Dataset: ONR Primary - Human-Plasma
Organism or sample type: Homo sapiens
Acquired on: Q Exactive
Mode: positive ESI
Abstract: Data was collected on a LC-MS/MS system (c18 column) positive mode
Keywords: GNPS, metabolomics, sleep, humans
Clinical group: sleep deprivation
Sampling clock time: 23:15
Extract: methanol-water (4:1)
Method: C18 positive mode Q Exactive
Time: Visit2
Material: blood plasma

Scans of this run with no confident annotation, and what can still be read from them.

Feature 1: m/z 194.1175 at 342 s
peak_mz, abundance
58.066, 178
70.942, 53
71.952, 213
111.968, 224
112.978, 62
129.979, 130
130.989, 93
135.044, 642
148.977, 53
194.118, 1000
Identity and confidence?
Tentatively (4-carboxyphenyl)methyl-trimethylazanium, C[N+](C)(C)Cc1ccc(C(=O)O)cc1 (C11H16NO2, [M]+).
Possible structures for C11H16NO2 [M]+ (probability): 0.53 (4-carboxyphenyl)methyl-trimethylazanium, C[N+](C)(C)Cc1ccc(C(=O)O)cc1; 0.47 not listed
Peak assignments: 194.118 C11H16NO2+ precursor; 135.044 C8H7O2+ (C3H9N lost); 58.066 C3H8N+

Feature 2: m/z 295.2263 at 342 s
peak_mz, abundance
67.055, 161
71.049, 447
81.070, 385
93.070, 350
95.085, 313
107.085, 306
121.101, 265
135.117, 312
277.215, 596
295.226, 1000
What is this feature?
Composition C18H31O3+; not identified further.
Peak assignments: 295.226 C18H31O3+ precursor; 135.117 C10H15+; 121.101 C9H13+; 107.085 C8H11+; 95.085 C7H11+; 93.070 C7H9+; 81.070 C6H9+; 71.049 C4H7O+; 67.055 C5H7+

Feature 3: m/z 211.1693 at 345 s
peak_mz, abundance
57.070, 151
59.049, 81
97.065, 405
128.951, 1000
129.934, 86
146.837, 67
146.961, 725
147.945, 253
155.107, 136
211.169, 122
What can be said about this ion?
Composition C13H23O2+; not identified further. A better scan would help confirm this. Much of the strong signal is not assigned to this ion.

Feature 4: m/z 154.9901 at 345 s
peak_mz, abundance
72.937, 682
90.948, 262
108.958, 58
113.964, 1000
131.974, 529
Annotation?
Reads as inorganic or metal-containing ion.

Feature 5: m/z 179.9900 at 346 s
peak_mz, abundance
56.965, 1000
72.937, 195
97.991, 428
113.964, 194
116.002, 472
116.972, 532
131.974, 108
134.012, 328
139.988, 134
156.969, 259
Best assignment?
Reads as inorganic or metal-containing ion.

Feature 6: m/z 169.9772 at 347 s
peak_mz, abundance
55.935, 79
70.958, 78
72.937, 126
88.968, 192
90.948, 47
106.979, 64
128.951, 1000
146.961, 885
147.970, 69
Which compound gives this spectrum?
Reads as inorganic or metal-containing ion.

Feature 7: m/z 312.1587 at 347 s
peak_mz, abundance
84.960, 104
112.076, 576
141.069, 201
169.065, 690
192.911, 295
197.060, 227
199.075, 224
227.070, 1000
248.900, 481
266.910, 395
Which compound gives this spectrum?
Tentatively Piperettine, O=C(C=CC=CC=Cc1ccc2c(c1)OCO2)N1CCCCC1 (C19H21NO3, [M+H]+). Class: Benzodioxoles.
Possible structures for C19H21NO3 [M+H]+ (probability): 0.68 Piperettine, O=C(C=CC=CC=Cc1ccc2c(c1)OCO2)N1CCCCC1; 0.32 not listed
Peak assignments: 227.070 C14H11O3+ (C5H11N lost); 199.075 C13H11O2+; 197.060 C13H9O2+; 169.065 C12H9O+; 141.069 C11H9+; 112.076 C6H10NO+

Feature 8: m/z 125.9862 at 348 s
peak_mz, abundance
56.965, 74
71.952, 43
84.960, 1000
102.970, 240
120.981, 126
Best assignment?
Likely calcium adduct ion: CaC3H4NO2+.

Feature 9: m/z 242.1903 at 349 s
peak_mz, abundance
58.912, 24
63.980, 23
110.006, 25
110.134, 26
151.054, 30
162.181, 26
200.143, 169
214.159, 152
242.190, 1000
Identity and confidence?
Best ion formula, uncertain: C17H24N+.
Possible structures for C17H23N [M+H]+ (probability): 0.11 C=CCC1NC2(CCCCC2)Cc2ccccc21; 0.03 C=CCCN1CCC2c3ccccc3CCC2C1; 0.86 not listed
Peak assignments: 242.190 C17H24N+ precursor; 214.159 C15H20N+ (C2H4 lost); 200.143 C14H18N+ (C3H6 lost)

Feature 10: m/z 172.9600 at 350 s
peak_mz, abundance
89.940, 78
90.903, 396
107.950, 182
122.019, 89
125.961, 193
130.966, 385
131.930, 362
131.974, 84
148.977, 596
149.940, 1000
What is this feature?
Reads as inorganic or metal-containing ion.

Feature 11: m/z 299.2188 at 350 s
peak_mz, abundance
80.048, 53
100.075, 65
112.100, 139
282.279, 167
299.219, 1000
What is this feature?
Composition C15H32NaO4+; not identified further. This ion alone may not settle the call.

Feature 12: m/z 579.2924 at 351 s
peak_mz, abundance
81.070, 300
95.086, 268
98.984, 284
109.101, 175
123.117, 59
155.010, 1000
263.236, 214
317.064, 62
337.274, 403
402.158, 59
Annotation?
Best ion formula, uncertain: C27H48O11P+. Class: Glycerophospholipids.
Peak assignments: 337.274 C21H37O3+; 317.064 C9H18O10P+; 263.236 C18H31O+; 155.010 C3H8O5P+; 123.117 C9H15+; 109.101 C8H13+; 98.984 H4O4P+; 95.086 C7H11+; 81.070 C6H9+

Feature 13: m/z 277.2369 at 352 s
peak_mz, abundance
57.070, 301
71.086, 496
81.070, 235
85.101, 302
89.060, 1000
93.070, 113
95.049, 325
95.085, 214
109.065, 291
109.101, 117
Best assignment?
Tentatively 2-[2-(2-nonoxyethoxy)ethoxy]ethanol, CCCCCCCCCOCCOCCOCCO (C15H32O4, [M+H]+). Class: Organooxygen compounds.
Possible structures for C15H32O4 [M+H]+ (probability): 0.64 2-[2-(2-nonoxyethoxy)ethoxy]ethanol, CCCCCCCCCOCCOCCOCCO; 0.36 not listed
Peak assignments: 109.101 C8H13+; 109.065 C7H9O+; 95.085 C7H11+; 95.049 C6H7O+; 93.070 C7H9+; 85.101 C6H13+; 81.070 C6H9+; 71.086 C5H11+; 57.070 C4H9+

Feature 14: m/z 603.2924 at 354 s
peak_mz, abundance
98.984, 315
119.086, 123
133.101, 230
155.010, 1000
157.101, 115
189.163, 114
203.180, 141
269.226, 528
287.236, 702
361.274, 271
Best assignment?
Best ion formula, uncertain: C29H48O11P+.
Peak assignments: 361.274 C23H37O3+; 287.236 C20H31O+; 269.226 C20H29+; 203.180 C15H23+; 189.163 C14H21+; 157.101 C12H13+; 155.010 C3H8O5P+; 133.101 C10H13+; 119.086 C9H11+; 98.984 H4O4P+

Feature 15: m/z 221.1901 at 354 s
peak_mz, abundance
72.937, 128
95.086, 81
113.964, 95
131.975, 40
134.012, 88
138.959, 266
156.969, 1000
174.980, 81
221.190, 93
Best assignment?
Reads as inorganic or metal-containing ion.

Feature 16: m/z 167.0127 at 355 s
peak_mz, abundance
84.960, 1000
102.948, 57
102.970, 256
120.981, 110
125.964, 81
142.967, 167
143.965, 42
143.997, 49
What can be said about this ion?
Reads as inorganic or metal-containing ion.

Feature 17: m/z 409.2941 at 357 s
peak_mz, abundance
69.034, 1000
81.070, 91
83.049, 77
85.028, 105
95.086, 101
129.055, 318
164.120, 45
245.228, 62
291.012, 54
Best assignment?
Composition C24H41O5+; not identified further. A better scan would help confirm this.
Possible structures (probability): 0.34 CCCCCC=CCC=CCCCCCCCC(=O)OC1COC2C(O)COC12 as [M+H]+; 0.03 CCCCCCC(O)CC=CCCCCCCCC(=O)OC1COC2C(O)COC12 as [M+H-H2O]+; 0.03 CCCCCC=CCC=CCCCCCCCC(=O)OCC(O)C1OCC(O)C1O as [M+H-H2O]+; 0.60 not listed
Peak assignments: 129.055 C6H9O3+; 95.086 C7H11+; 85.028 C4H5O2+; 83.049 C5H7O+; 81.070 C6H9+; 69.034 C4H5O+

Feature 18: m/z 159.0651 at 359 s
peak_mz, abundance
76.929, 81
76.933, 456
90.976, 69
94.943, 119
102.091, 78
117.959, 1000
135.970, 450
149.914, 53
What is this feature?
Reads as inorganic or metal-containing ion.

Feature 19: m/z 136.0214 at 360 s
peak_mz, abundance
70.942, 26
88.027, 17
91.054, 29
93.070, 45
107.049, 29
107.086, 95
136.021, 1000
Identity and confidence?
Reads as inorganic or metal-containing ion. A better scan would help confirm this.

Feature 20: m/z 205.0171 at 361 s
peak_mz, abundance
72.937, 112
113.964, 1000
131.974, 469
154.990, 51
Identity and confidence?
Reads as inorganic or metal-containing ion.

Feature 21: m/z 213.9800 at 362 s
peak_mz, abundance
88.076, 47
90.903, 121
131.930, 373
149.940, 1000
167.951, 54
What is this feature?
Reads as inorganic or metal-containing ion.

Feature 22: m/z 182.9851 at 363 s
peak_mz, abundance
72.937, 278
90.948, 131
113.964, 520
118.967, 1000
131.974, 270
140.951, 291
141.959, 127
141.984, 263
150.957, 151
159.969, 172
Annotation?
Reads as inorganic or metal-containing ion.

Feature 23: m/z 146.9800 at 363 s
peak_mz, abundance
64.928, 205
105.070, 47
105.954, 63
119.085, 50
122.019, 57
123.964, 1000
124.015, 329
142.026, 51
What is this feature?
Reads as inorganic or metal-containing ion. A better scan would help confirm this.

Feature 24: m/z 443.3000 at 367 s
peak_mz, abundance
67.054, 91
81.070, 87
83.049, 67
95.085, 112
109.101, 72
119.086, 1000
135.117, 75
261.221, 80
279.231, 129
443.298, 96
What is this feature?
Best ion formula, uncertain: C24H43O7+. A better scan would help confirm this.
Peak assignments: 443.298 C24H43O7+ precursor; 279.231 C18H31O2+; 261.221 C18H29O+; 135.117 C10H15+; 119.086 C9H11+; 109.101 C8H13+; 95.085 C7H11+; 83.049 C5H7O+; 81.070 C6H9+; 67.054 C5H7+

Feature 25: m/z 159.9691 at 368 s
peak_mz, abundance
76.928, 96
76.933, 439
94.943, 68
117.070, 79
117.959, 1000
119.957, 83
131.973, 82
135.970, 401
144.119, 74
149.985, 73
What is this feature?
Reads as inorganic or metal-containing ion.

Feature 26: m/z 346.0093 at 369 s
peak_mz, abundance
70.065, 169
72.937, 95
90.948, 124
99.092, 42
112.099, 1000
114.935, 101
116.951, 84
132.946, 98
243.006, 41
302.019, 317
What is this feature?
Likely iron adduct ion: FeC10H14N2O8+.

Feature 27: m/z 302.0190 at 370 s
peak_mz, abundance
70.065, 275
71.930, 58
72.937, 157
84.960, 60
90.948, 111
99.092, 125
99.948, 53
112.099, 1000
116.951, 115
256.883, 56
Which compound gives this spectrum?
Fragments with one fitting formula: 99.092 C5H11N2+, 70.065 C4H8N+. Possible markers: 70.065 (proline immonium).

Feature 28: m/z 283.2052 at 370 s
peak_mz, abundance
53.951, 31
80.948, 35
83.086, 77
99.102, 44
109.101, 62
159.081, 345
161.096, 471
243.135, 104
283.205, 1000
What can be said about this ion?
Best ion formula, uncertain: C20H27O+.
Peak assignments: 283.205 C20H27O+ precursor; 161.096 C11H13O+; 159.081 C11H11O+; 109.101 C8H13+; 83.086 C6H11+

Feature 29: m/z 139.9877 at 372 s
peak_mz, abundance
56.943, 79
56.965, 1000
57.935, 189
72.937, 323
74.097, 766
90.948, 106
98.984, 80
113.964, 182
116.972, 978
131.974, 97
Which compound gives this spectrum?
Reads as inorganic or metal-containing ion.

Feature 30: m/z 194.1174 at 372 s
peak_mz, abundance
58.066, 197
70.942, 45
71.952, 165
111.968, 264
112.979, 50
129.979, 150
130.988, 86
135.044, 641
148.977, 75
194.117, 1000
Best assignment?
Tentatively (4-carboxyphenyl)methyl-trimethylazanium, C[N+](C)(C)Cc1ccc(C(=O)O)cc1 (C11H16NO2, [M]+).
Possible structures for C11H16NO2 [M]+ (probability): 0.53 (4-carboxyphenyl)methyl-trimethylazanium, C[N+](C)(C)Cc1ccc(C(=O)O)cc1; 0.47 not listed
Peak assignments: 194.117 C11H16NO2+ precursor; 135.044 C8H7O2+ (C3H9N lost); 58.066 C3H8N+

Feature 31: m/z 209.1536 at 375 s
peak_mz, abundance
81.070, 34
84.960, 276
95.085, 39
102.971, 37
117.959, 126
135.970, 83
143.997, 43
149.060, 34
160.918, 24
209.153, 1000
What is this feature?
Composition C13H21O2+; not identified further. A better scan would help confirm this.

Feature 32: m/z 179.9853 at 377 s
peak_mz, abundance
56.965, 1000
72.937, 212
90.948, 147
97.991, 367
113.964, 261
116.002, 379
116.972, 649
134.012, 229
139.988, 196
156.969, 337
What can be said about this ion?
Reads as inorganic or metal-containing ion.

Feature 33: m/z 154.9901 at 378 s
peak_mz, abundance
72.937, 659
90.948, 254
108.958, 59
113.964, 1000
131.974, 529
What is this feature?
Reads as inorganic or metal-containing ion.

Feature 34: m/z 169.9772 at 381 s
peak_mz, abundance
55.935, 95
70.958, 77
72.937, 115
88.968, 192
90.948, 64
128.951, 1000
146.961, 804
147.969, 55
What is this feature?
Reads as inorganic or metal-containing ion.
